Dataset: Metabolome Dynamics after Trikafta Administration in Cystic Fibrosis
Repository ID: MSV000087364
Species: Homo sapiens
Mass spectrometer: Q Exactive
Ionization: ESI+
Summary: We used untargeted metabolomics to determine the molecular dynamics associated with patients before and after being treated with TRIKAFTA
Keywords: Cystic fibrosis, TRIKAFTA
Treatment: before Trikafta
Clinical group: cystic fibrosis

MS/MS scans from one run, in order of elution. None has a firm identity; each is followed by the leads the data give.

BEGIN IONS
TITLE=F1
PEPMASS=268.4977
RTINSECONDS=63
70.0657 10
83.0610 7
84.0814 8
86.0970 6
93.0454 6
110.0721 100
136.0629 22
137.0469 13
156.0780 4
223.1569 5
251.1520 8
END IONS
No formula scored well. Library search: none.

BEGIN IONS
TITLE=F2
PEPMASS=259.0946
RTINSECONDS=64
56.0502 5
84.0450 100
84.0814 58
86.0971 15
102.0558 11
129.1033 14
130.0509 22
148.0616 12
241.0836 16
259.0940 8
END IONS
[M+H-H2O]+ of C10H16N2O7; a weak lead is Glu-glu, NC(CCC(=O)O)C(=O)NC(CCC(=O)O)C(=O)O or something close to it. Likely class: Carboxylic acids and derivatives.
Assigned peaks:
- 56.0502 C3H6N+
- 84.0450 C4H6NO+
- 84.0814 C5H10N+
- 86.0971 C5H12N+
- 102.0558 C4H8NO2+
- 129.1033 C6H13N2O+
- 130.0509 C5H8NO3+
- 148.0616 C5H10NO4+
- 241.0836 C10H13N2O5+ (loss of H2O)
- 259.0940 C10H15N2O6+ precursor
Ranked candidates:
- Glu-glu, NC(CCC(=O)O)C(=O)NC(CCC(=O)O)C(=O)O as [M+H-H2O]+ (0.50)
- PyroGlu-Glu, O=C(O)CCC(NC(=O)C1CCC(=O)N1)C(=O)O as [M+H]+ (0.17)
- .gamma.-Glutamyl-L-glutamic Acid, NC(CCC(=O)NC(CCC(=O)O)C(=O)O)C(=O)O as [M+H-H2O]+ (0.08)
- other (0.25)

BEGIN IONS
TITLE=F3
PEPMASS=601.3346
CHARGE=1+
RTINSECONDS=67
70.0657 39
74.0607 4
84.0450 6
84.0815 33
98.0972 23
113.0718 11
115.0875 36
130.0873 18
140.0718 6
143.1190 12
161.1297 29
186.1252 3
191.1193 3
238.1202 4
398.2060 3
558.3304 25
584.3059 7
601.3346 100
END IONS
Formula candidates: C24H49N4O13+ (score 0.78, explains 92%). If C24H49N4O13+: fragment formulas: 584.3059 C24H46N3O13+, 398.2060 C16H32NO10+, 238.1202 C11H16N3O3+, 191.1193 C11H15N2O+, 186.1252 C8H16N3O2+, 161.1297 C7H17N2O2+, 143.1190 C7H15N2O+, 140.0718 C7H10NO2+, 130.0873 C6H12NO2+, 115.0875 C5H11N2O+, 113.0718 C5H9N2O+, 98.0972 C6H12N+, 84.0815 C5H10N+, 84.0450 C4H6NO+, 74.0607 C3H8NO+, 70.0657 C4H8N+. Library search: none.

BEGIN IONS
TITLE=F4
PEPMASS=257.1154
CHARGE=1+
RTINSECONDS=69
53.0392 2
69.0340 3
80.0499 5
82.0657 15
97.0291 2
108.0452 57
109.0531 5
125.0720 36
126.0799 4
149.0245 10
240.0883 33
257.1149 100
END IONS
[M+H]+ of C11H16N2O5; best candidate, uncertain: 1-(beta-Ribofuranosyl)-1,4-dihydronicotinamide, NC(=O)C1=CN(C2OC(CO)C(O)C2O)C=CC1.
Assigned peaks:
- 53.0392 C4H5+
- 69.0340 C4H5O+
- 80.0499 C5H6N+
- 82.0657 C5H8N+
- 97.0291 C5H5O2+
- 108.0452 C6H6NO+
- 125.0720 C6H9N2O+
- 149.0245 C8H5O3+
- 240.0883 C11H14NO5+ (loss of NH3)
- 257.1149 C11H17N2O5+ precursor
Ranked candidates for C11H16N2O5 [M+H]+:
- 1-(beta-Ribofuranosyl)-1,4-dihydronicotinamide, NC(=O)C1=CN(C2OC(CO)C(O)C2O)C=CC1 (0.52)
- other (0.48)

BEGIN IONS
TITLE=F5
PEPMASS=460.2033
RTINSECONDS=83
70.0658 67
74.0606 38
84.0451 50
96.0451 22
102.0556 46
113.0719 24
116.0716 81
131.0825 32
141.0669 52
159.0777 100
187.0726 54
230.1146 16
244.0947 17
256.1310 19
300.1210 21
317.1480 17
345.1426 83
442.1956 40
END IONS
By mass alone: 159.0777 C6H11N2O3+, 141.0669 C6H9N2O2+, 131.0825 C5H11N2O2+, 116.0716 C5H10NO2+, 113.0719 C5H9N2O+, 102.0556 C4H8NO2+, 96.0451 C5H6NO+, 84.0451 C4H6NO+, 74.0606 C3H8NO+, 70.0658 C4H8N+. No formula scored well. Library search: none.

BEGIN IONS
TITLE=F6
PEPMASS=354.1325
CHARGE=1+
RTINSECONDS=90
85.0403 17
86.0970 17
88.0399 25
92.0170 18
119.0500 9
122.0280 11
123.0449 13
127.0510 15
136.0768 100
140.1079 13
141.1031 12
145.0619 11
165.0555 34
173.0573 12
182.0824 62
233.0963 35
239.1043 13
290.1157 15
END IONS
[M+H]+ of C15H19N3O7; a weak lead is Asp-Gly-Tyr, NC(CC(=O)O)C(=O)NCC(=O)NC(Cc1ccc(O)cc1)C(=O)O or something close to it.
Assigned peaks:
- 85.0403 C3H5N2O+
- 86.0970 C5H12N+
- 88.0399 C3H6NO2+
- 119.0500 C8H7O+
- 123.0449 C7H7O2+
- 127.0510 C5H7N2O2+
- 136.0768 C8H10NO+
- 140.1079 C8H14NO+
- 141.1031 C7H13N2O+
- 145.0619 C5H9N2O3+
- 165.0555 C9H9O3+
- 173.0573 C6H9N2O4+
- 182.0824 C9H12NO3+
- 239.1043 C11H15N2O4+
- 290.1157 C14H16N3O4+ (loss of CH2O2 + H2O)
Ranked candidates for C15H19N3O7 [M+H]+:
- Asp-Gly-Tyr, NC(CC(=O)O)C(=O)NCC(=O)NC(Cc1ccc(O)cc1)C(=O)O (0.55)
- Gly-Asp-Tyr, NCC(=O)NC(CC(=O)O)C(=O)NC(Cc1ccc(O)cc1)C(=O)O (0.04)
- other (0.41)

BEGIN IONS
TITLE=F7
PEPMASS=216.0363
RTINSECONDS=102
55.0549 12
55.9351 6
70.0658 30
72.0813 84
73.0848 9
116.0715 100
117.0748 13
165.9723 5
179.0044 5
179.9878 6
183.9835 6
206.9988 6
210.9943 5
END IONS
No formula scored well. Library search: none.

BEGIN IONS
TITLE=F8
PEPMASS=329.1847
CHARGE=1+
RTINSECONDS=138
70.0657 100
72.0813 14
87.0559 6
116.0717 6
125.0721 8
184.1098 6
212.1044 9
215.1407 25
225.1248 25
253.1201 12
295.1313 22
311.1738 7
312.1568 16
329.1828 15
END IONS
[M+H]+ of C14H24N4O5; probably Asn-Pro-Val, CC(C)C(NC(=O)C1CCCN1C(=O)C(N)CC(N)=O)C(=O)O or a near isomer.
Assigned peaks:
- 70.0657 C4H8N+
- 72.0813 C4H10N+
- 87.0559 C3H7N2O+
- 116.0717 C5H10NO2+
- 125.0721 C6H9N2O+
- 184.1098 C8H14N3O2+
- 212.1044 C9H14N3O3+
- 215.1407 C10H19N2O3+
- 225.1248 C11H17N2O3+
- 253.1201 C12H17N2O4+ (loss of C2H8N2O)
- 311.1738 C14H23N4O4+ (loss of H2O)
- 312.1568 C14H22N3O5+ (loss of NH3)
- 329.1828 C14H25N4O5+ precursor
Ranked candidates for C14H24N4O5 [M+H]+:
- Asn-Pro-Val, CC(C)C(NC(=O)C1CCCN1C(=O)C(N)CC(N)=O)C(=O)O (0.71)
- other (0.29)

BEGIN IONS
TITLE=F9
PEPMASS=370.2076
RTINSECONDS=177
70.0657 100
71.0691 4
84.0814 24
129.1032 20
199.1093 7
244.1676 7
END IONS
By mass alone: 129.1032 C6H13N2O+, 84.0814 C5H10N+, 70.0657 C4H8N+. No formula scored well. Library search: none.

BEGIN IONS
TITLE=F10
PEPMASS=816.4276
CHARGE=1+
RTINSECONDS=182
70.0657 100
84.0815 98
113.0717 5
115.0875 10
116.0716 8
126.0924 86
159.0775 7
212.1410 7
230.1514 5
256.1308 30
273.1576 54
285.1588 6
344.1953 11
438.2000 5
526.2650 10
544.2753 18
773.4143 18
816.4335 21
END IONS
Ion formula probably C41H62N5O10S+.
Assigned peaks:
- 70.0657 C4H8N+
- 84.0815 C5H10N+
- 113.0717 C5H9N2O+
- 115.0875 C5H11N2O+
- 116.0716 C5H10NO2+
- 126.0924 C7H12NO+
- 159.0775 C6H11N2O3+
- 212.1410 C10H18N3O2+
- 230.1514 C10H20N3O3+
- 256.1308 C11H18N3O4+
- 273.1576 C11H21N4O4+
- 285.1588 C12H21N4O4+
- 816.4335 C41H62N5O10S+ precursor

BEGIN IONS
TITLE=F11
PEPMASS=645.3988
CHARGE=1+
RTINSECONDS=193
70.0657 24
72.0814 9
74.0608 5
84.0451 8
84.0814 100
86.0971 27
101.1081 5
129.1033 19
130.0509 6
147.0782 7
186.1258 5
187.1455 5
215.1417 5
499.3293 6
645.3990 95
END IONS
[M+H]+ of C28H52N8O9; a weak lead is CC(NC(=O)C(NC(=O)C(N)CCCCN)C(C)C)C(=O)NC(C(=O)NC(C(=O)NC(CCC(N)=O)C(=O)O)C(C)C)C(C)O or something close to it. Likely class: Carboxylic acids and derivatives.
Assigned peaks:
- 70.0657 C4H8N+
- 72.0814 C4H10N+
- 74.0608 C3H8NO+
- 84.0451 C4H6NO+
- 84.0814 C5H10N+
- 86.0971 C5H12N+
- 101.1081 C5H13N2+
- 129.1033 C6H13N2O+
- 130.0509 C5H8NO3+
- 147.0782 C5H11N2O3+
- 186.1258 C8H16N3O2+
- 187.1455 C9H19N2O2+
- 215.1417 C10H19N2O3+
- 645.3990 C28H53N8O9+ precursor

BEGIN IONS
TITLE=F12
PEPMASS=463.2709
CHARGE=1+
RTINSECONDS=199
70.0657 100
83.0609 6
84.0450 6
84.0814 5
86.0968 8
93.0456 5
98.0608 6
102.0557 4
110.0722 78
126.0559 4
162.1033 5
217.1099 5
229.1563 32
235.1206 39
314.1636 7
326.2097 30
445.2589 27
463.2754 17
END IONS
Likely formula C22H34N6O5 ([M+H]+, ion C22H35N6O5+). Likely class: Polypeptides.
Assigned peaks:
- 70.0657 C4H8N+
- 83.0609 C4H7N2+
- 84.0450 C4H6NO+
- 84.0814 C5H10N+
- 86.0968 C5H12N+
- 93.0456 C5H5N2+
- 98.0608 C5H8NO+
- 102.0557 C4H8NO2+
- 110.0722 C5H8N3+
- 126.0559 C6H8NO2+
- 162.1033 C9H12N3+
- 217.1099 C11H13N4O+
- 229.1563 C11H21N2O3+
- 235.1206 C11H15N4O2+
- 314.1636 C16H20N5O2+
- 326.2097 C16H28N3O4+
- 445.2589 C22H33N6O4+ (loss of H2O)
- 463.2754 C22H35N6O5+ precursor

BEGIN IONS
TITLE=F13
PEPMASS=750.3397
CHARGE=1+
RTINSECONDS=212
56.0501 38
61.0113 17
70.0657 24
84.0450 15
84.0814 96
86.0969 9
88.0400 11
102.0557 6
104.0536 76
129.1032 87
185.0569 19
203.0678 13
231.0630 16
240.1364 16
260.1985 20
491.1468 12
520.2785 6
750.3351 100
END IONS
By mass alone: 129.1032 C6H13N2O+, 102.0557 C4H8NO2+, 88.0400 C3H6NO2+, 86.0969 C5H12N+, 84.0814 C5H10N+, 84.0450 C4H6NO+, 70.0657 C4H8N+, 56.0501 C3H6N+. No formula scored well. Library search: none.

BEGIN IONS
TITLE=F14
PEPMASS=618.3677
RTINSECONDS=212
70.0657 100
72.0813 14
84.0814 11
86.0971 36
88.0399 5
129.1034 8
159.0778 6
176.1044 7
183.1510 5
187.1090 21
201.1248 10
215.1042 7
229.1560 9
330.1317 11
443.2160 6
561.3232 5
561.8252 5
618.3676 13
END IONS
By mass alone: 159.0778 C6H11N2O3+, 129.1034 C6H13N2O+, 88.0399 C3H6NO2+, 86.0971 C5H12N+, 84.0814 C5H10N+, 72.0813 C4H10N+, 70.0657 C4H8N+. No formula scored well. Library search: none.

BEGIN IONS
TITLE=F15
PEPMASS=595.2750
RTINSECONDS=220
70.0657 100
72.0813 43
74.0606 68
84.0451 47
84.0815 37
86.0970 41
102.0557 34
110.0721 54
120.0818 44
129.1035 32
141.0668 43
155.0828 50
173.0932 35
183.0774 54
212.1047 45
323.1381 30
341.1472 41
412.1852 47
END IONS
By mass alone: 173.0932 C7H13N2O3+, 155.0828 C7H11N2O2+, 141.0668 C6H9N2O2+, 129.1035 C6H13N2O+, 120.0818 C8H10N+, 110.0721 C5H8N3+, 102.0557 C4H8NO2+, 86.0970 C5H12N+, 84.0815 C5H10N+, 84.0451 C4H6NO+, 74.0606 C3H8NO+, 72.0813 C4H10N+, 70.0657 C4H8N+. Formula candidates: C24H40N6NaO10+ (score 0.13, explains 100%). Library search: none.
